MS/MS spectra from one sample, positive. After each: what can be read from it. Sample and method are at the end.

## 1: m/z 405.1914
405.190, Intensität 791 = precursor;
403.166, Intensität 126;
391.214, Intensität 295;
389.196, Intensität 473;
389.158, Intensität 133 = C21H25O7+ loss of CH4;
267.122, Intensität 115 = C14H19O5+;
251.127, Intensität 118 = C14H19O4+;
209.117, Intensität 113 = C12H17O3+;
207.102, Intensität 111 = C12H15O3+;
193.087, Intensität 327 = C11H13O3+;
189.092, Intensität 186 = C12H13O2+;
181.050, Intensität 297 = C9H9O4+;
179.069, Intensität 303 = C10H11O3+;
168.074, Intensität 150;
167.070, Intensität 999 = C9H11O3+;
163.075, Intensität 149 = C10H11O2+;
161.059, Intensität 239 = C10H9O2+;
157.099, Intensität 125;
153.091, Intensität 115 = C9H13O2+;
152.047, Intensität 101;
151.076, Intensität 182 = C9H11O2+;
151.039, Intensität 157 = C8H7O3+;
149.095, Intensität 128;
149.059, Intensität 113 = C9H9O2+;
139.073, Intensität 115;
133.067, Intensität 106 = C9H9O+;
123.044, Intensität 117 = C7H7O2+;
95.086, Intensität 106 = C7H11+
Ion formula probably C22H29O7+. Observed at 4.1 min.

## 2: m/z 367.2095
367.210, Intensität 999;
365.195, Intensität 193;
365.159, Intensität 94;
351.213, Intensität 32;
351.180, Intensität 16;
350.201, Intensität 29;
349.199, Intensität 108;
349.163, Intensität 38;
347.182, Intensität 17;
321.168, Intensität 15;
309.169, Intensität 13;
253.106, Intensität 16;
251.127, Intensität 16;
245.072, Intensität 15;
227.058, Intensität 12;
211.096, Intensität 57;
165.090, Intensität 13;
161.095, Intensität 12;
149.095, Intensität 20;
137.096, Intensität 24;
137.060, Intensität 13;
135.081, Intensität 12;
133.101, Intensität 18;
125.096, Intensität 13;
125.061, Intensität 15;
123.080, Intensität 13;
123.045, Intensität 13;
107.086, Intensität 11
Ion formula probably C18H32NaO6+. A better scan would help confirm this. Observed at 4.1 min.

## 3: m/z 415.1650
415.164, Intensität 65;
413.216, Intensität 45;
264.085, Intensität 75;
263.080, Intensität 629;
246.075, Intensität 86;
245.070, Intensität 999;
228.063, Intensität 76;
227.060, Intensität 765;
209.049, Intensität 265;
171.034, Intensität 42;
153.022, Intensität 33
Probably not a sample metabolite as such: calcium adduct ion, CaC18H31O8+. A better scan would help confirm this. Observed at 4.1 min.

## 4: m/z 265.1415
265.142, Intensität 999 = precursor;
249.148, Intensität 132;
209.118, Intensität 232 = C12H17O3+ loss of CH5NaO;
207.140, Intensität 76 = C13H19O2+ loss of H3NaO2;
203.071, Intensität 70;
191.107, Intensität 190;
190.063, Intensität 145;
173.096, Intensität 80;
173.058, Intensität 94;
167.107, Intensität 85;
163.113, Intensität 102 = C11H15O+;
161.060, Intensität 77;
159.080, Intensität 85;
149.097, Intensität 298 = C10H13O+;
145.102, Intensität 146 = C11H13+;
145.065, Intensität 190 = C10H9O+;
131.086, Intensität 102 = C10H11+;
129.072, Intensität 76 = C10H9+;
125.060, Intensität 270;
123.080, Intensität 114;
121.101, Intensität 87 = C9H13+;
119.086, Intensität 72 = C9H11+;
117.070, Intensität 105 = C9H9+;
111.081, Intensität 93 = C7H11O+;
107.085, Intensität 90;
105.071, Intensität 77 = C8H9+;
97.065, Intensität 142 = C6H9O+;
95.085, Intensität 88
C13H22NaO4+; most likely C13H22O4 as [M+Na]+. No structure assigned. Observed at 4.2 min.

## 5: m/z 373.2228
212.173, Intensität 57;
211.170, Intensität 517 = C13H23O2+;
194.162, Intensität 73;
193.159, Intensität 787 = C13H21O+;
176.152, Intensität 70;
175.149, Intensität 549 = C13H19+;
165.165, Intensität 57 = C12H21+;
153.127, Intensität 80 = C10H17O+;
151.149, Intensität 330 = C11H19+;
151.112, Intensität 196 = C10H15O+;
149.133, Intensität 114 = C11H17+;
139.113, Intensität 68 = C9H15O+;
137.096, Intensität 317 = C9H13O+;
136.121, Intensität 103;
135.117, Intensität 999 = C10H15+;
133.102, Intensität 217 = C10H13+;
123.116, Intensität 111 = C9H15+;
123.080, Intensität 183 = C8H11O+;
121.102, Intensität 111 = C9H13+;
119.085, Intensität 168 = C9H11+;
111.080, Intensität 50 = C7H11O+;
110.105, Intensität 51;
109.101, Intensität 832 = C8H13+;
109.065, Intensität 92 = C7H9O+;
107.085, Intensität 104 = C8H11+;
105.070, Intensität 61 = C8H9+;
95.086, Intensität 180 = C7H11+;
81.071, Intensität 48 = C6H9+
C19H33O7+; most likely C19H32O7 as [M+H]+. No structure assigned. Class: Fatty Acyls. Observed at 4.2 min.
Structure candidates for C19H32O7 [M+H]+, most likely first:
  CC1=CC(=O)CC(C)(C)C1CCC(C)OC1OC(CO)C(O)C(O)C1O 0.12
  not listed 0.88

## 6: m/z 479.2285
479.224, Intensität 85 = precursor;
477.247, Intensität 52;
282.158, Intensität 32;
281.154, Intensität 128 = C19H21O2+;
187.113, Intensität 275 = C13H15O+;
173.059, Intensität 44 = C11H9O2+;
161.096, Intensität 75 = C11H13O+;
157.065, Intensität 35;
149.060, Intensität 51 = C9H9O2+;
147.081, Intensität 161 = C10H11O+;
145.065, Intensität 67 = C10H9O+;
137.060, Intensität 46 = C8H9O2+;
133.065, Intensität 238 = C9H9O+;
108.053, Intensität 100;
107.049, Intensität 999 = C7H7O+
[M+H]+ of C25H34O9; a weak lead is OCC1OC(OC(CCc2ccc(O)cc2)CC(O)CCc2ccc(O)cc2)C(O)C(O)C1O or something close to it. Observed at 4.2 min.
Structure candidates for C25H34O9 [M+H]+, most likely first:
  OCC1OC(OC(CCc2ccc(O)cc2)CC(O)CCc2ccc(O)cc2)C(O)C(O)C1O 0.59
  OCC1OC(OC(CCCCc2ccc(O)c(O)c2)CCc2ccc(O)cc2)C(O)C(O)C1O 0.05
  not listed 0.36

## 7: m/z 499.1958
499.196, Intensität 999 = precursor;
497.272, Intensität 154;
497.179, Intensität 184;
496.261, Intensität 44;
439.204, Intensität 21;
337.141, Intensität 22 = C19H22NaO4+;
305.132, Intensität 20;
293.137, Intensität 97;
292.128, Intensität 22;
291.160, Intensität 70;
291.122, Intensität 125;
289.140, Intensität 33 = C15H22NaO4+;
287.121, Intensität 59;
283.154, Intensität 22;
267.056, Intensität 34;
249.045, Intensität 24;
233.080, Intensität 143;
185.083, Intensität 47 = C9H13O4+;
181.050, Intensität 111;
160.991, Intensität 23;
153.095, Intensität 21;
153.055, Intensität 19;
151.075, Intensität 23;
151.040, Intensität 107 = C8H7O3+;
139.075, Intensität 29;
137.059, Intensität 26;
109.065, Intensität 24 = C7H9O+;
107.084, Intensität 22
C25H32NaO9+; most likely C25H32O9 as [M+Na]+. No structure assigned. This ion alone may not settle the call. Observed at 4.3 min.

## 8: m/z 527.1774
325.093, Intensität 57 = C15H17O8+;
199.061, Intensität 40;
185.082, Intensität 190 = C9H13O4+;
182.053, Intensität 94;
181.050, Intensität 999 = C9H9O4+;
155.071, Intensität 42 = C8H11O3+;
154.062, Intensität 33;
153.055, Intensität 103 = C8H9O3+
[M+H]+ of C24H30O13; a weak lead is COc1cc(C(=O)OCC2OC(Oc3cc(OC)c(OC)c(OC)c3)C(O)C(O)C2O)cc(OC)c1O or something close to it. Class: Tannins. Observed at 4.3 min.
Structure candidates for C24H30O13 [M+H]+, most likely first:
  COc1cc(C(=O)OCC2OC(Oc3cc(OC)c(OC)c(OC)c3)C(O)C(O)C2O)cc(OC)c1O 0.12
  COc1cc(OC)c(OC2OC(COC(=O)c3cc(OC)c(O)c(OC)c3)C(O)C(O)C2O)c(OC)c1 (in silico) 0.04
  not listed 0.84

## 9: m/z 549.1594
549.159, Intensität 999 = precursor;
547.247, Intensität 23;
534.134, Intensität 15;
515.161, Intensität 16;
365.087, Intensität 23;
351.182, Intensität 11;
341.193, Intensität 17;
339.176, Intensität 39;
339.143, Intensität 32;
338.171, Intensität 18;
337.196, Intensität 43;
337.162, Intensität 74;
337.123, Intensität 23;
336.183, Intensität 17;
335.184, Intensität 16;
335.148, Intensität 11;
327.121, Intensität 11;
309.171, Intensität 16;
307.152, Intensität 11;
279.093, Intensität 21;
263.127, Intensität 20;
234.084, Intensität 12;
233.080, Intensität 44;
220.034, Intensität 55;
207.064, Intensität 22;
206.057, Intensität 15;
182.082, Intensität 11;
181.050, Intensität 64 = C9H9O4+
[M+Na]+ of C24H30O13; a weak lead is COc1cc(C(=O)OCC2OC(Oc3cc(OC)c(OC)c(OC)c3)C(O)C(O)C2O)cc(OC)c1O or something close to it. Class: Tannins. This ion alone may not settle the call. Observed at 4.3 min.

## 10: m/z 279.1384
279.141, Intensität 434 = precursor;
261.127, Intensität 175 = C19H17O+ loss of H2O;
251.106, Intensität 181 = C17H15O2+ loss of C2H4;
237.091, Intensität 701 = C16H13O2+ loss of C3H6;
233.097, Intensität 243 = C17H13O+ loss of C2H6O;
225.092, Intensität 794 = C15H13O2+ loss of C4H6;
223.077, Intensität 596 = C15H11O2+ loss of C4H8;
220.086, Intensität 160;
219.079, Intensität 254 = C16H11O+ loss of C3H8O;
211.076, Intensität 999 = C14H11O2+ loss of C5H8;
210.071, Intensität 154;
199.076, Intensität 559 = C13H11O2+ loss of C6H8;
197.059, Intensität 172 = C13H9O2+ loss of C6H10;
195.082, Intensität 181 = C14H11O+ loss of C5H8O;
191.086, Intensität 317 = C15H11+ loss of C4H8O2;
186.063, Intensität 232;
181.064, Intensität 207 = C13H9O+ loss of C6H10O;
165.068, Intensität 182;
155.085, Intensität 268 = C12H11+;
151.039, Intensität 154;
133.064, Intensität 173 = C9H9O+;
132.056, Intensität 286;
131.086, Intensität 204 = C10H11+;
115.054, Intensität 184 = C9H7+;
107.049, Intensität 485 = C7H7O+;
103.054, Intensität 159 = C8H7+;
98.975, Intensität 267;
81.070, Intensität 174 = C6H9+
Ion formula probably C19H19O2+. Observed at 4.4 min.

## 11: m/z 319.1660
259.144, Intensität 63 = C15H19N2O2+ loss of C2H4O2;
195.084, Intensität 39;
194.082, Intensität 498 = C10H12NO3+;
176.071, Intensität 174 = C10H10NO2+;
167.089, Intensität 61;
166.087, Intensität 705 = C9H12NO2+;
149.080, Intensität 126;
148.076, Intensität 999 = C9H10NO+;
136.075, Intensität 52 = C8H10NO+;
135.068, Intensität 91;
134.061, Intensität 212 = C8H8NO+;
132.081, Intensität 41 = C9H10N+;
124.076, Intensität 44 = C7H10NO+;
106.066, Intensität 82 = C7H8N+
C17H23N2O4+; most likely C17H22N2O4 as [M+H]+. No structure assigned. Observed at 4.4 min.

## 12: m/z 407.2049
407.205, Intensität 999 = precursor;
405.190, Intensität 180;
391.213, Intensität 39;
390.198, Intensität 33;
389.194, Intensität 116 = C20H30NaO6+ loss of H2O;
387.182, Intensität 22;
349.166, Intensität 18;
257.048, Intensität 34;
252.130, Intensität 17;
251.126, Intensität 90;
209.079, Intensität 17 = C9H14NaO4+;
191.105, Intensität 18;
181.086, Intensität 23;
179.071, Intensität 18;
177.058, Intensität 26;
167.071, Intensität 17 = C9H11O3+;
153.092, Intensität 31 = C9H13O2+;
151.075, Intensität 18;
149.096, Intensität 24;
149.060, Intensität 18 = C9H9O2+;
135.081, Intensität 18 = C9H11O+;
125.096, Intensität 18;
125.061, Intensität 25 = C7H9O2+;
123.080, Intensität 21;
121.064, Intensität 19;
107.085, Intensität 16;
95.087, Intensität 19 = C7H11+;
93.070, Intensität 16 = C7H9+
Ion formula probably C20H32NaO7+. A better scan would help confirm this. Observed at 4.4 min.

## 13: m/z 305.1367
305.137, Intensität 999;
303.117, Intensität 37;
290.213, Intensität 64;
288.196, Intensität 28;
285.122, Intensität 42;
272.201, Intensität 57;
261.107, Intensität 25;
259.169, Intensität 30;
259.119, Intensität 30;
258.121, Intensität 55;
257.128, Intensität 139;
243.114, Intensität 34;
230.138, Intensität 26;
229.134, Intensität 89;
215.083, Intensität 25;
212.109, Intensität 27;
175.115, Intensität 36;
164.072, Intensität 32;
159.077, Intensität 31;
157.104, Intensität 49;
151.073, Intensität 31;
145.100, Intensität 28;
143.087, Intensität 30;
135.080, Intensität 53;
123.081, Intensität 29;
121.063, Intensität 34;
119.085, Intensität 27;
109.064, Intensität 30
Ion formula probably C15H22NaO5+. A better scan would help confirm this. Observed at 4.4 min.

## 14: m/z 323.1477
323.149, Intensität 765 = precursor;
321.169, Intensität 999;
305.175, Intensität 234;
293.172, Intensität 99;
259.114, Intensität 126;
258.113, Intensität 547;
257.130, Intensität 117;
230.118, Intensität 195;
229.136, Intensität 111;
216.102, Intensität 266;
190.086, Intensität 194;
183.106, Intensität 110;
181.048, Intensität 122;
166.053, Intensität 100;
165.092, Intensität 116 = C10H13O2+;
164.074, Intensität 108;
149.061, Intensität 100 = C9H9O2+;
135.080, Intensität 144;
133.102, Intensität 124 = C10H13+;
131.085, Intensität 143;
123.080, Intensität 168;
121.066, Intensität 113 = C8H9O+;
107.087, Intensität 161 = C8H11+;
107.049, Intensität 118 = C7H7O+;
105.069, Intensität 141;
99.045, Intensität 143 = C5H7O2+;
93.070, Intensität 105 = C7H9+;
81.070, Intensität 112 = C6H9+
Ion formula probably C15H24NaO6+. This ion alone may not settle the call. Observed at 4.5 min.

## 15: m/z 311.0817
311.081, Intensität 158 = precursor;
245.104, Intensität 111 = C12H13N4O2+ loss of H2O2S;
230.080, Intensität 42;
218.023, Intensität 95 = C6H8N3O4S+ loss of C6H7N;
211.076, Intensität 33;
173.058, Intensität 84;
157.080, Intensität 61;
156.077, Intensität 999 = C6H10N3O2+;
156.012, Intensität 354 = C6H6NO2S+;
155.069, Intensität 59;
154.061, Intensität 95 = C6H8N3O2+;
141.054, Intensität 40;
127.051, Intensität 35;
125.059, Intensität 33;
108.045, Intensität 354 = C6H6NO+;
92.050, Intensität 195 = C6H6N+
Likely Sulfadimethoxine, COc1cc(NS(=O)(=O)c2ccc(N)cc2)nc(OC)n1 (C12H14N4O4S, [M+H]+). Class: Benzene and substituted derivatives. Observed at 4.5 min.
Structure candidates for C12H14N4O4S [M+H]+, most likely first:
  Sulfadimethoxine, COc1cc(NS(=O)(=O)c2ccc(N)cc2)nc(OC)n1 0.79
  sulphamoprine, COc1cc(OC)nc(NS(=O)(=O)c2ccc(N)cc2)n1 0.09
  Sulfadoxine, COc1ncnc(NS(=O)(=O)c2ccc(N)cc2)c1OC 0.05
  not listed 0.07

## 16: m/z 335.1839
335.184, Intensität 999 = precursor;
333.168, Intensität 59;
333.133, Intensität 13;
319.191, Intensität 13;
317.169, Intensität 11;
285.121, Intensität 19;
257.128, Intensität 23;
255.112, Intensität 11;
243.116, Intensität 10;
181.050, Intensität 59;
177.092, Intensität 9 = C11H13O2+;
173.096, Intensität 10;
168.073, Intensität 10;
167.071, Intensität 61 = C9H11O3+;
165.090, Intensität 9;
161.098, Intensität 12 = C11H13O+;
153.092, Intensität 11 = C9H13O2+;
153.054, Intensität 13;
151.076, Intensität 15 = C9H11O2+;
137.060, Intensität 41 = C8H9O2+;
135.079, Intensität 12 = C7H12NaO+;
133.100, Intensität 14;
123.082, Intensität 9 = C8H11O+;
123.044, Intensität 13 = C7H7O2+;
121.102, Intensität 11 = C9H13+;
119.085, Intensität 13;
99.045, Intensität 10 = C5H7O2+;
95.049, Intensität 9
Ion formula probably C17H28NaO5+. A better scan would help confirm this. Observed at 4.5 min.
Structure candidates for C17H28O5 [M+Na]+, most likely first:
  Arteether, CCOC1OC2OC3(C)CCC4C(C)CCC(C1C)C24OO3 0.24
  not listed 0.76

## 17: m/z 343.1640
343.164, Intensität 999 = precursor;
341.197, Intensität 86;
315.168, Intensität 111 = C16H24N2NaO3+ loss of CO;
181.051, Intensität 226 = C9H9O4+;
179.107, Intensität 82 = C11H15O2+;
165.092, Intensität 110 = C10H13O2+;
159.120, Intensität 82;
155.107, Intensität 105 = C9H15O2+;
153.091, Intensität 71 = C9H13O2+;
151.112, Intensität 94;
149.096, Intensität 85;
147.118, Intensität 114 = C11H15+;
137.097, Intensität 93 = C9H13O+;
137.061, Intensität 150 = C8H9O2+;
135.081, Intensität 184 = C9H11O+;
133.102, Intensität 97 = C10H13+;
130.123, Intensität 255 = C7H16NO+;
127.113, Intensität 74 = C8H15O+;
125.098, Intensität 91 = C8H13O+;
123.081, Intensität 98 = C8H11O+;
123.044, Intensität 117;
119.085, Intensität 94;
109.101, Intensität 75;
109.065, Intensität 98 = C7H9O+;
107.086, Intensität 85 = C8H11+;
105.069, Intensität 80;
97.065, Intensität 83 = C6H9O+;
93.070, Intensität 135 = C7H9+
C17H24N2NaO4+; most likely C17H24N2O4 as [M+Na]+. No structure assigned. This ion alone may not settle the call. Observed at 4.5 min.

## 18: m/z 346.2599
346.259, Intensität 519 = precursor;
310.240, Intensität 138 = C18H32NO3+ loss of 2 H2O;
255.112, Intensität 195;
232.155, Intensität 196 = C11H22NO4+;
214.145, Intensität 295 = C11H20NO3+;
212.166, Intensität 209 = C12H22NO2+;
211.134, Intensität 346;
196.134, Intensität 947;
189.113, Intensität 135 = C9H17O4+;
173.118, Intensität 363 = C9H17O3+;
171.102, Intensität 254 = C9H15O3+;
168.139, Intensität 158 = C10H18NO+;
160.132, Intensität 626 = C8H18NO2+;
155.107, Intensität 999 = C9H15O2+;
153.092, Intensität 171 = C9H13O2+;
142.123, Intensität 572 = C8H16NO+;
140.145, Intensität 213 = C9H18N+;
139.112, Intensität 141 = C9H15O+;
137.096, Intensität 220 = C9H13O+;
135.080, Intensität 183 = C9H11O+;
133.101, Intensität 182 = C10H13+;
125.097, Intensität 417 = C8H13O+;
109.101, Intensität 567 = C8H13+;
107.085, Intensität 150 = C8H11+;
99.081, Intensität 278 = C6H11O+;
97.101, Intensität 179 = C7H13+;
93.071, Intensität 152 = C7H9+;
60.046, Intensität 200 = C2H6NO+
C18H36NO5+; most likely C18H35NO5 as [M+H]+. No structure assigned. Observed at 4.6 min.

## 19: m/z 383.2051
383.206, Intensität 186 = precursor;
381.225, Intensität 174;
381.190, Intensität 147;
365.195, Intensität 63 = C18H30NaO6+ loss of H2O;
364.252, Intensität 32;
309.225, Intensität 41;
308.223, Intensität 221;
291.217, Intensität 195;
290.213, Intensität 999;
267.122, Intensität 30;
262.218, Intensität 108;
179.132, Intensität 39
Ion formula probably C18H32NaO7+. A better scan would help confirm this. Observed at 4.6 min.

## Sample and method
Sample origin: Homo sapiens
Mass spectrometer: maXis
Study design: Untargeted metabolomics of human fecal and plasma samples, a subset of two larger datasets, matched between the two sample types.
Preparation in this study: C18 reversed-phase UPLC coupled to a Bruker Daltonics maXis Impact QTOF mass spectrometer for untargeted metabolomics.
Method: C18 RP-UPLC, Bruker maXis Impact
Study: ONR Fecal match - ONR Plasma match
